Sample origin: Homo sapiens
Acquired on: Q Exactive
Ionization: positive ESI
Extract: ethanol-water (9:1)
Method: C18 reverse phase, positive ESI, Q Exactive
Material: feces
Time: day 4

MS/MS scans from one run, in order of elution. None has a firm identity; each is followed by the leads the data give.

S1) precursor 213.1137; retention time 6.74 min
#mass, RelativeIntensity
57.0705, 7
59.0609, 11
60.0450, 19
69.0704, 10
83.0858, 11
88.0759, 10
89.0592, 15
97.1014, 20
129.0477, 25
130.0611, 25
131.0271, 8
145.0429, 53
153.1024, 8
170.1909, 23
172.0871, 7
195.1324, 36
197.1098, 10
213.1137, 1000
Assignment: Tentative composition C12H13N4+. Another ion of the same compound would help confirm this.

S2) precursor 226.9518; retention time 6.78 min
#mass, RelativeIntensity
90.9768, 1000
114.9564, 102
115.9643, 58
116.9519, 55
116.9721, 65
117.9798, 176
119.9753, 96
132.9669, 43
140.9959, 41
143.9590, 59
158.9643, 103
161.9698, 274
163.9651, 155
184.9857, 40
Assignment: Likely inorganic or metal-containing ion. Estimated probability 0.80.

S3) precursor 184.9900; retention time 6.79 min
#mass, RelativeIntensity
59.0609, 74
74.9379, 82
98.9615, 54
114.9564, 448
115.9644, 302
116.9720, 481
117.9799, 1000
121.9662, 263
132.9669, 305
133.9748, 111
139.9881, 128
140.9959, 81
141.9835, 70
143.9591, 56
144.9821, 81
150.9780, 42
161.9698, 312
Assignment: Likely inorganic or metal-containing ion. Estimated probability 0.80.

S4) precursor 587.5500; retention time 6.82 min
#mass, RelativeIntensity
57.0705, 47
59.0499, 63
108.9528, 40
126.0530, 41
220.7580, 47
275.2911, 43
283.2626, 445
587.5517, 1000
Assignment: Likely inorganic or metal-containing ion. A better scan would help confirm this. Estimated probability 0.78.

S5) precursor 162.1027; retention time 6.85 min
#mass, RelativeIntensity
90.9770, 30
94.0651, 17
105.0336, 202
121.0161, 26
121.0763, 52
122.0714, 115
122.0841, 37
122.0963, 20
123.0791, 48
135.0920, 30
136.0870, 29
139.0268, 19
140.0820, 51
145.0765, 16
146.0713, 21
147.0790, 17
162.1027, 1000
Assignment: Likely formula C9H11N3 ([M+H]+, ion C9H12N3+). Estimated probability 0.90.
Peaks:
- 94.0651 = C6H8N+
- 121.0763 = C7H9N2+
- 122.0714 = C6H8N3+
- 122.0841 = C7H10N2+•
- 122.0963 = C8H12N+
- 123.0791 = C6H9N3+•
- 135.0920 = C8H11N2+
- 136.0870 = C7H10N3+
- 145.0765 = C9H9N2+
- 146.0713 = C8H8N3+
- 162.1027 = C9H12N3+ (precursor)

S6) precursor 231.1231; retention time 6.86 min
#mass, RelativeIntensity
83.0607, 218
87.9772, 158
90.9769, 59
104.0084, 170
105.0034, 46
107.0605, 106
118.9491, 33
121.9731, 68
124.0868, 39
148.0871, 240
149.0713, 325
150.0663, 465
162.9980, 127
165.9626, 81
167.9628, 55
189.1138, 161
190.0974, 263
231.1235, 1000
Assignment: The ion is C12H15N4O+. A better scan would help confirm this. Estimated probability 0.90.
Peaks:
- 83.0607 = C4H7N2+
- 107.0605 = C6H7N2+
- 124.0868 = C6H10N3+
- 148.0871 = C8H10N3+
- 149.0713 = C8H9N2O+
- 150.0663 = C7H8N3O+
- 189.1138 = C10H13N4+
- 190.0974 = C10H12N3O+
- 231.1235 = C12H15N4O+ (precursor)

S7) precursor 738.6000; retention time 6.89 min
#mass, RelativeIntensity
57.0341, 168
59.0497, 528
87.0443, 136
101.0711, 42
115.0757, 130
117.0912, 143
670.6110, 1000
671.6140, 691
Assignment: Low-mass fragments fit 87.0443 C4H7O2+, 59.0497 C3H7O+, 57.0341 C3H5O+.

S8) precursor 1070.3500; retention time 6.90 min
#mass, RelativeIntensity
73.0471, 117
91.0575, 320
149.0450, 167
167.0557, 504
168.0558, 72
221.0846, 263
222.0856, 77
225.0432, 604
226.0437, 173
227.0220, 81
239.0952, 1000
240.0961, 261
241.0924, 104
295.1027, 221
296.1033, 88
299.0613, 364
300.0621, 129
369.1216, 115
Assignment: Likely siloxane background ion. Estimated probability 0.95.

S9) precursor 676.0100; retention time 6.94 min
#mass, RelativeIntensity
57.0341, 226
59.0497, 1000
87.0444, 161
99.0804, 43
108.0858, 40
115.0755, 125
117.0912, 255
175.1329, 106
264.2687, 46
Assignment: Low-mass fragments fit 87.0444 C4H7O2+, 59.0497 C3H7O+, 57.0341 C3H5O+.

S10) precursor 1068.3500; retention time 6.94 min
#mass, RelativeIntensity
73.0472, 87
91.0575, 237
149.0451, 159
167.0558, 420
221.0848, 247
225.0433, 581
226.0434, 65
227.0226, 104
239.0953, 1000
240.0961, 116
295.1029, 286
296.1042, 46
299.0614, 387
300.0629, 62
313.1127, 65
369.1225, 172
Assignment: Likely siloxane background ion. Estimated probability 0.95.

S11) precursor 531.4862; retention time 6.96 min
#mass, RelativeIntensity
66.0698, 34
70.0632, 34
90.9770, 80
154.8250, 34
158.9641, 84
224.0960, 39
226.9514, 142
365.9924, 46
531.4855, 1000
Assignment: The ion is C32H64N2NaO2+. Another ion of the same compound would help confirm this.

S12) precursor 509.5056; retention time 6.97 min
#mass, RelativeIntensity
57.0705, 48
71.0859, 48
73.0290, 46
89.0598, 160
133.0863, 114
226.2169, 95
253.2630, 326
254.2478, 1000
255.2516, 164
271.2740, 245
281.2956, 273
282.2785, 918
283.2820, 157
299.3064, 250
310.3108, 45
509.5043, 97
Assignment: Likely N-[2-(tetradecanoylamino)ethyl]hexadecanamide, CCCCCCCCCCCCCCCC(=O)NCCNC(=O)CCCCCCCCCCCCC or a close isomer (C32H64N2O2, [M+H]+). Estimated probability 0.78.
Chance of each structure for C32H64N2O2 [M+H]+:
- N-[2-(tetradecanoylamino)ethyl]hexadecanamide, CCCCCCCCCCCCCCCC(=O)NCCNC(=O)CCCCCCCCCCCCC, p=78%
- something else, p=22%
Peaks:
- 57.0705 = C4H9+
- 71.0859 = C5H11+
- 73.0290 = C3H5O2+
- 226.2169 = C14H28NO+
- 253.2630 = C16H33N2+
- 254.2478 = C16H32NO+
- 271.2740 = C16H35N2O+
- 281.2956 = C18H37N2+
- 282.2785 = C18H36NO+
- 299.3064 = C18H39N2O+
- 310.3108 = C20H40NO+
- 509.5043 = C32H65N2O2+ (precursor)

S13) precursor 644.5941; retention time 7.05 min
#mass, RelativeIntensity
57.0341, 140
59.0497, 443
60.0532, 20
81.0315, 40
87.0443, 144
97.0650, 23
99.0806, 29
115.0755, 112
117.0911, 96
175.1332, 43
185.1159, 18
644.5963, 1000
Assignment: Likely the lipid Cer 40:1;O2 (C40H79NO3, [M+Na]+). Another ion of the same compound would help confirm this. Estimated probability 0.84.
Peaks:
- 57.0341 = C3H5O+
- 59.0497 = C3H7O+
- 81.0315 = C3H6NaO+
- 87.0443 = C4H7O2+
- 97.0650 = C6H9O+
- 99.0806 = C6H11O+
- 115.0755 = C6H11O2+
- 117.0911 = C6H13O2+
- 175.1332 = C9H19O3+
- 185.1159 = C8H18NaO3+
- 644.5963 = C40H79NNaO3+ (precursor)

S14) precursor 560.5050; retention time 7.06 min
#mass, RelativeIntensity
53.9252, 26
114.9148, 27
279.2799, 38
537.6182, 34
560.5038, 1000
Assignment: The ion is C34H67NNaO3+. Another ion of the same compound would help confirm this.

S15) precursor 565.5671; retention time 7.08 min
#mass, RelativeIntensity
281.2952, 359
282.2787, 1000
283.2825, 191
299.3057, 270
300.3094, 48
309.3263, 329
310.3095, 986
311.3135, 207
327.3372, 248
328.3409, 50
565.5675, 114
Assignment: Likely N-[2-(hexadecanoylamino)ethyl]octadecanamide, CCCCCCCCCCCCCCCCCC(=O)NCCNC(=O)CCCCCCCCCCCCCCC or a close isomer (C36H72N2O2, [M+H]+). Estimated probability 0.73.
Chance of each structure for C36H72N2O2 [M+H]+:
- N-[2-(hexadecanoylamino)ethyl]octadecanamide, CCCCCCCCCCCCCCCCCC(=O)NCCNC(=O)CCCCCCCCCCCCCCC, p=73%
- something else, p=27%
Peaks:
- 281.2952 = C18H37N2+
- 282.2787 = C18H36NO+
- 299.3057 = C18H39N2O+
- 309.3263 = C20H41N2+
- 310.3095 = C20H40NO+
- 327.3372 = C20H43N2O+
- 565.5675 = C36H73N2O2+ (precursor)

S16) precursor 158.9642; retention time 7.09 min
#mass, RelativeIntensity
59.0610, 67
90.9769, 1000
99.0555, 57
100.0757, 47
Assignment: Likely inorganic or metal-containing ion. Estimated probability 0.80.

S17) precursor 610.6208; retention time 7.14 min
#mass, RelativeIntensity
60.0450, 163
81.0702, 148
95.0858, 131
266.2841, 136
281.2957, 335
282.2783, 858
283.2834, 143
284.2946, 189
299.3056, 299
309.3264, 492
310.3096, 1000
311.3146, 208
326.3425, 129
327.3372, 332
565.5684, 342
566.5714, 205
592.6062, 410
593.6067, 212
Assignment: Tentative composition C38H80N3O2+. Another ion of the same compound would help confirm this. Estimated probability 0.66.
Peaks:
- 60.0450 = C2H6NO+
- 81.0702 = C6H9+
- 95.0858 = C7H11+
- 266.2841 = C18H36N+
- 281.2957 = C18H37N2+
- 282.2783 = C18H36NO+
- 284.2946 = C18H38NO+
- 299.3056 = C18H39N2O+
- 309.3264 = C20H41N2+
- 310.3096 = C20H40NO+
- 326.3425 = C21H44NO+
- 327.3372 = C20H43N2O+
- 565.5684 = C36H73N2O2+

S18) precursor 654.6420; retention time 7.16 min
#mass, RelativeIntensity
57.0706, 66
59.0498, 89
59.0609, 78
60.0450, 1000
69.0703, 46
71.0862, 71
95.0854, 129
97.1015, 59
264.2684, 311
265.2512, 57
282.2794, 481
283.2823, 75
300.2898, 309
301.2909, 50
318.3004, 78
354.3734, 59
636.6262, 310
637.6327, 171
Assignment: Tentatively the lipid Cer 41:0;O3 (C41H83NO4, [M+H]+). Estimated probability 0.55.
Peaks:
- 57.0706 = C4H9+
- 59.0498 = C3H7O+
- 60.0450 = C2H6NO+
- 69.0703 = C5H9+
- 71.0862 = C5H11+
- 95.0854 = C7H11+
- 97.1015 = C7H13+
- 264.2684 = C18H34N+
- 282.2794 = C18H36NO+
- 300.2898 = C18H38NO2+
- 318.3004 = C18H40NO3+
- 354.3734 = C23H48NO+
- 636.6262 = C41H82NO3+

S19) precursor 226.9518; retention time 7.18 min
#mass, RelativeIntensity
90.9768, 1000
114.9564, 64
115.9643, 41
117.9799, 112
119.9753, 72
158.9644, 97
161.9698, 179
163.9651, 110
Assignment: Likely inorganic or metal-containing ion. Estimated probability 0.80.

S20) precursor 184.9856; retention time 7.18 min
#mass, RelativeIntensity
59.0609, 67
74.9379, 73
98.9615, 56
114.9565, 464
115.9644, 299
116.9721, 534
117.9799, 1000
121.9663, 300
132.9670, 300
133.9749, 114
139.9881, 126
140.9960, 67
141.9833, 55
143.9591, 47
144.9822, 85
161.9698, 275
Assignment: Likely inorganic or metal-containing ion. Estimated probability 0.80.

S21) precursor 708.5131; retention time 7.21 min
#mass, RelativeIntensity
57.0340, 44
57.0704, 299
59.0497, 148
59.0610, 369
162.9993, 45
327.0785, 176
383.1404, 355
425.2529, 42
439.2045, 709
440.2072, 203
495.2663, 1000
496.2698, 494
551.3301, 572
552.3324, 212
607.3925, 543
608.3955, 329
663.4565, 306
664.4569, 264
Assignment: Losses from the precursor: C2H7N to 663.4565. Low-mass fragments fit 59.0610 C2H7N2+, 59.0497 C3H7O+, 57.0704 C4H9+.

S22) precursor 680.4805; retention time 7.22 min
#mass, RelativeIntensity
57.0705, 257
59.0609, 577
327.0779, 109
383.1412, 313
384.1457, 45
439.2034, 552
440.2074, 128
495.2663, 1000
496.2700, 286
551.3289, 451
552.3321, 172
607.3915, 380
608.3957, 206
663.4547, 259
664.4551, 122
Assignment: Likely Tris(2,4-di-tert-butylphenyl)phosphate, CC(C)(C)c1ccc(OP(=O)(Oc2ccc(C(C)(C)C)cc2C(C)(C)C)Oc2ccc(C(C)(C)C)cc2C(C)(C)C)c(C(C)(C)C)c1 (C42H63O4P, [M+NH4]+). Estimated probability 0.85.
Chance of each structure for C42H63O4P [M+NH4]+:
- Tris(2,4-di-tert-butylphenyl)phosphate, CC(C)(C)c1ccc(OP(=O)(Oc2ccc(C(C)(C)C)cc2C(C)(C)C)Oc2ccc(C(C)(C)C)cc2C(C)(C)C)c(C(C)(C)C)c1, p=85%
- something else, p=15%
Peaks:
- 57.0705 = C4H9+ from *C(C)(C)C
- 327.0779 = C18H16O4P+
- 383.1412 = C22H24O4P+
- 439.2034 = C26H32O4P+
- 495.2663 = C30H40O4P+
- 551.3289 = C34H48O4P+
- 607.3915 = C38H56O4P+
- 663.4547 = C42H64O4P+

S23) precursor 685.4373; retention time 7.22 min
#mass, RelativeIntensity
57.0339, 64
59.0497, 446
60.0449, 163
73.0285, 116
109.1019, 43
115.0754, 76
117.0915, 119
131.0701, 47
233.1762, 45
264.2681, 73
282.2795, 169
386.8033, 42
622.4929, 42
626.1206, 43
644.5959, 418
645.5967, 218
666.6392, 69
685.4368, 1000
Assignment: The ion is C42H63NaO4P+. Another ion of the same compound would help confirm this.

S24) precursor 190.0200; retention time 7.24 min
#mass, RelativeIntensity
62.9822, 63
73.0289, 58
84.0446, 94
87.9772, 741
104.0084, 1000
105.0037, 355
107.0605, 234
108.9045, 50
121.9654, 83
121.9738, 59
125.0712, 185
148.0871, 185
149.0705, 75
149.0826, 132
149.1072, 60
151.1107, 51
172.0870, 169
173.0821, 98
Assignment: No confident match or formula.

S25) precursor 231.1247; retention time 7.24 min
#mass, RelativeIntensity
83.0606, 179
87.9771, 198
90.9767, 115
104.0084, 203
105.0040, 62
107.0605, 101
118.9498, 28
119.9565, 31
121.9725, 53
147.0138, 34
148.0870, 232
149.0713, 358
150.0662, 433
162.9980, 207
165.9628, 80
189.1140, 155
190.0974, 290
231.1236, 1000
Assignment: Tentative composition C12H15N4O+. This spectrum alone may not be enough to confirm it. Estimated probability 0.81.
Peaks:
- 83.0606 = C4H7N2+
- 107.0605 = C6H7N2+
- 148.0870 = C8H10N3+
- 149.0713 = C8H9N2O+
- 150.0662 = C7H8N3O+
- 189.1140 = C10H13N4+
- 190.0974 = C10H12N3O+
- 231.1236 = C12H15N4O+ (precursor)
